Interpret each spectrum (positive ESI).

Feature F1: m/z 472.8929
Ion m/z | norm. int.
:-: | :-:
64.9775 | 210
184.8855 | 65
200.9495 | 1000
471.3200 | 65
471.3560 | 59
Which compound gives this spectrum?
Likely inorganic or metal-containing ion. It comes off at 10.0 min.

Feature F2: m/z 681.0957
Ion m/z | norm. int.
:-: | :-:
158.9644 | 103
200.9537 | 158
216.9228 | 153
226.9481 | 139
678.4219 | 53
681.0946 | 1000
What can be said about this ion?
Likely inorganic or metal-containing ion. It comes off at 8.5 min.

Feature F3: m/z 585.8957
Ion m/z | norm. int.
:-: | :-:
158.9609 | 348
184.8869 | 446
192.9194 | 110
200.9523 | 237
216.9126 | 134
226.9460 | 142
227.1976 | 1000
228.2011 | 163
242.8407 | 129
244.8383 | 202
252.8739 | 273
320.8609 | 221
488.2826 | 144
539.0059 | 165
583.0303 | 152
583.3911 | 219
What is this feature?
Likely inorganic or metal-containing ion. It comes off at 9.4 min.

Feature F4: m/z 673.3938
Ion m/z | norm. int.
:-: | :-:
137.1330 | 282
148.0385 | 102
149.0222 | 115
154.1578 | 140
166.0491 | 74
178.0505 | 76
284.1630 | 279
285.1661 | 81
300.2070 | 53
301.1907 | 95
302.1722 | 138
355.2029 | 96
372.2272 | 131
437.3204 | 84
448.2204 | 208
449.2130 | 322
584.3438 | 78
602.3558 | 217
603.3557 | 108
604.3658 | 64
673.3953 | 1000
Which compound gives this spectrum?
Best ion formula, uncertain: C39H53N4O6+. It comes off at 5.5 min.
Annotated peaks: 673.3953 C39H53N4O6+ precursor; 602.3558 C36H48N3O5+; 437.3204 C33H41+; 372.2272 C21H30N3O3+; 355.2029 C24H25N3+•; 301.1907 C18H25N2O2+; 300.2070 C18H26N3O+; 284.1630 C16H20N4O+•; 178.0505 C9H8NO3+; 166.0491 C8H8NO3+; 149.0222 C8H5O3+; 148.0385 C8H6NO2+; 137.1330 C10H17+

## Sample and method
Source given for the study: Marine Sediment
Mass spectrometer: impact
Method: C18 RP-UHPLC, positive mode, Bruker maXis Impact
Extract: 50% methanol
Material: marine reef sediment
Data set: SEED Sediment Samples Dec 2018
MassIVE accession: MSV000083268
